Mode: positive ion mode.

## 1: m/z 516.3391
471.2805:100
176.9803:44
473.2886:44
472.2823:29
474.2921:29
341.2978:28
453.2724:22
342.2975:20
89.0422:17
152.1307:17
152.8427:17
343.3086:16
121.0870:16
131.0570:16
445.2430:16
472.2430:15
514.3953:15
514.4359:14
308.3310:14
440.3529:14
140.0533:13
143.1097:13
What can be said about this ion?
Losses from the precursor: C3H6 to 474.2921, C2H7N to 471.2805. Retention time: 7.7 min.

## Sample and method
Organism or sample type: Homo sapiens
Mass spectrometer: maXis
Method: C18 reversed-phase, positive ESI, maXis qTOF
Material: sputum
Study: Cross Sectional CF Sputum Samples
Tags: cystic fibrosis, sputum
MassIVE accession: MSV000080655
